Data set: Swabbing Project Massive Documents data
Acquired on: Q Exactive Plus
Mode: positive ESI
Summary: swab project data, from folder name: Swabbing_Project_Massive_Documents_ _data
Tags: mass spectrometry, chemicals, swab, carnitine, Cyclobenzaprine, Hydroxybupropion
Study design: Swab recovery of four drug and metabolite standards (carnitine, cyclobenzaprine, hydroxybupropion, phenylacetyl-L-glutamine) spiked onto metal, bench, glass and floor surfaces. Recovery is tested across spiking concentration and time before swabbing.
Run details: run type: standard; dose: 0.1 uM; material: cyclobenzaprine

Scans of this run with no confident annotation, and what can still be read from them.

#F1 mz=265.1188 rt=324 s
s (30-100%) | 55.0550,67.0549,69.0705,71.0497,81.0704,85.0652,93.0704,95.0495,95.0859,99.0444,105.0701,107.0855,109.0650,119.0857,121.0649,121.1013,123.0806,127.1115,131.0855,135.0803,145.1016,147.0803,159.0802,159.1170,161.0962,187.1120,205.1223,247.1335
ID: Tentative composition C13H17N2O4+. A better scan would help confirm this.
Possible structures for C13H16N2O4 [M+H]+ (probability): 17% Phenylacetylglutamine, NC(=O)CCC(NC(=O)Cc1ccccc1)C(=O)O; 83% other

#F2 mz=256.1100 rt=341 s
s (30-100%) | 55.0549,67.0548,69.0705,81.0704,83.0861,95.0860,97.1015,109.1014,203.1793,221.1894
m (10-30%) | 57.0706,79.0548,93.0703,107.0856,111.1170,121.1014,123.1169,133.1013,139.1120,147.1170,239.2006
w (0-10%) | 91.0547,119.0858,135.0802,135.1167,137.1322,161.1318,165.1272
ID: Tentative composition C13H19ClNO2+. This spectrum alone may not be enough to confirm it.

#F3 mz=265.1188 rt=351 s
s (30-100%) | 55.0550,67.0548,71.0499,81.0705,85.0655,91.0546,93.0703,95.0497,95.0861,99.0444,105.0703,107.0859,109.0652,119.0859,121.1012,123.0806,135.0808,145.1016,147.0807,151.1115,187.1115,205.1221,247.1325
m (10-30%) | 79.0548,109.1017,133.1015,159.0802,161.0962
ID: Tentative composition C13H17N2O4+. A better scan would help confirm this.
Possible structures for C13H16N2O4 [M+H]+ (probability): 18% Phenylacetylglutamine, NC(=O)CCC(NC(=O)Cc1ccccc1)C(=O)O; 82% other

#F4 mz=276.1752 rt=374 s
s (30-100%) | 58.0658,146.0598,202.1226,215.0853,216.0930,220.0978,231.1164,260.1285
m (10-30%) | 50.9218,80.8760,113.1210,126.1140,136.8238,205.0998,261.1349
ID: Mass differences fit C2H7N to 231.1164. Main product ions: 231.1164 C18H15+, 58.0658 C3H8N+. The ion is C20H22N+.

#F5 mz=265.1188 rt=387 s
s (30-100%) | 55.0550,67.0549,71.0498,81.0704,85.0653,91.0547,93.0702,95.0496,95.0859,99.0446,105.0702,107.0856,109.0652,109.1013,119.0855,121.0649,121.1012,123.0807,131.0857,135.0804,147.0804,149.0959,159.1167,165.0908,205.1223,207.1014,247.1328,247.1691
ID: The ion is C13H17N2O4+. A better scan would help confirm this.

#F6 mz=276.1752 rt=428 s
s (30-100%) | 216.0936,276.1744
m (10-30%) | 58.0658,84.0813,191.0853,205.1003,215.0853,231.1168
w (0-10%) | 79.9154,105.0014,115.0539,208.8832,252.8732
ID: Mass differences fit C2H7N to 231.1168. [M+H]+ of C20H21N; probably cyclobenzaprine, CN(C)CCC=C1c2ccccc2C=Cc2ccccc21 or a near isomer. Class: Dibenzocycloheptenes.
Possible structures for C20H21N [M+H]+ (probability): 37% cyclobenzaprine, CN(C)CCC=C1c2ccccc2C=Cc2ccccc21; 63% other

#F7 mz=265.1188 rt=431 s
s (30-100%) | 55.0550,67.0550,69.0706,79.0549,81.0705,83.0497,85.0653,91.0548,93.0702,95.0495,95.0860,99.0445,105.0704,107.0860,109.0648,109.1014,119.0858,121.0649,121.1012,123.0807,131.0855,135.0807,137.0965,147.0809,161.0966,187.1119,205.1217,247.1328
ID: The ion is C13H17N2O4+. A better scan would help confirm this.

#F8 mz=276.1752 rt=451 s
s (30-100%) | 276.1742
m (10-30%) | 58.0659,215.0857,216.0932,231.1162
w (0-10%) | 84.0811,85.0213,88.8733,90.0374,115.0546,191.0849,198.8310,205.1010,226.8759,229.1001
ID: Mass differences fit C2H7N to 231.1162. Main product ions: 231.1162 C18H15+, 191.0849 C15H11+, 58.0659 C3H8N+. [M+H]+ of C20H21N; probably cyclobenzaprine, CN(C)CCC=C1c2ccccc2C=Cc2ccccc21 or a near isomer. Class: Dibenzocycloheptenes.
Possible structures for C20H21N [M+H]+ (probability): 37% cyclobenzaprine, CN(C)CCC=C1c2ccccc2C=Cc2ccccc21; 63% other

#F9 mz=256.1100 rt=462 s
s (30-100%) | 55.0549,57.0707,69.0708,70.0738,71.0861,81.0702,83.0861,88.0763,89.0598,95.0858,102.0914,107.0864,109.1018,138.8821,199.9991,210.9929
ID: C13H19ClNO2+; most likely C13H18ClNO2 as [M+H]+. No structure assigned. A better scan would help confirm this.

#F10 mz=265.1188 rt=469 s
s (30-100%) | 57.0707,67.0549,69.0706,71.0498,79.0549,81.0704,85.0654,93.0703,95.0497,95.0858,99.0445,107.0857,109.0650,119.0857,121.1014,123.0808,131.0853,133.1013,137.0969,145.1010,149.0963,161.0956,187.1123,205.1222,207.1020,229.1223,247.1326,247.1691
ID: Likely Phenylacetylglutamine, NC(=O)CCC(NC(=O)Cc1ccccc1)C(=O)O (C13H16N2O4, [M+H]+). Class: Carboxylic acids and derivatives. A better scan would help confirm this.
Possible structures for C13H16N2O4 [M+H]+ (probability): 75% Phenylacetylglutamine, NC(=O)CCC(NC(=O)Cc1ccccc1)C(=O)O; 25% other

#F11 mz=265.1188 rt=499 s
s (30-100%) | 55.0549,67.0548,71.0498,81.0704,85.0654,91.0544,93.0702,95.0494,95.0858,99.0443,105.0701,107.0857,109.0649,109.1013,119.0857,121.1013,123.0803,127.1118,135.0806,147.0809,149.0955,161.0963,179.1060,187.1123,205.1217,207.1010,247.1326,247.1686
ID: Likely Phenylacetylglutamine, NC(=O)CCC(NC(=O)Cc1ccccc1)C(=O)O (C13H16N2O4, [M+H]+). Class: Carboxylic acids and derivatives. A better scan would help confirm this.
Possible structures for C13H16N2O4 [M+H]+ (probability): 75% Phenylacetylglutamine, NC(=O)CCC(NC(=O)Cc1ccccc1)C(=O)O; 25% other

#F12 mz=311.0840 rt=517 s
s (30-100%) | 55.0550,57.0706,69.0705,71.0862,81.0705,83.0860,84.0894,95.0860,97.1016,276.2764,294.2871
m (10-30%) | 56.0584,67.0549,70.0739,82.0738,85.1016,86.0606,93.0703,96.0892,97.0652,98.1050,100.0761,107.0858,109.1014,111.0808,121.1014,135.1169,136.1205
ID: Small ions: 97.1016 C7H13+, 83.0860 C6H11+, 69.0705 C5H9+, 57.0706 C4H9+, 55.0550 C4H7+. No formula scored well. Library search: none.

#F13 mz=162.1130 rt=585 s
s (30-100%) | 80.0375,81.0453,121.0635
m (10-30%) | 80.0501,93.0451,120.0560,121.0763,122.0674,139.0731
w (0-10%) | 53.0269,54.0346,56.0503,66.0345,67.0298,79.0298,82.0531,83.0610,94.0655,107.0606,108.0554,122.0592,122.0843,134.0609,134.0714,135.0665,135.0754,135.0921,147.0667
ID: The ion is C7H16NO3+. A better scan would help confirm this. Some main peaks are unassigned, so the spectrum may be mixed.

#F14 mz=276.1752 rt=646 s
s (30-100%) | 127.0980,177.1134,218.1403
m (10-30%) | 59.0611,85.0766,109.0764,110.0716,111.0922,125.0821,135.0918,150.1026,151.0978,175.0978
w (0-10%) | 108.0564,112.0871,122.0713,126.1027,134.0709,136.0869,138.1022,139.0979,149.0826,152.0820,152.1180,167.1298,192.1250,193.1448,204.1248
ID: The ion is C20H22N+. A better scan would help confirm this. Some main peaks are unassigned, so the spectrum may be mixed.

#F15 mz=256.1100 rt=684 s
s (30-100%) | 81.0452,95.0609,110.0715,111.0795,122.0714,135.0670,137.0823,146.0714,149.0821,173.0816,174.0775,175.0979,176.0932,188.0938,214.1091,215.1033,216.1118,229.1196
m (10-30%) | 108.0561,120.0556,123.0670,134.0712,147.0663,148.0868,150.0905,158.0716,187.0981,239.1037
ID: Reads as magnesium adduct ion (MgC18H16+).
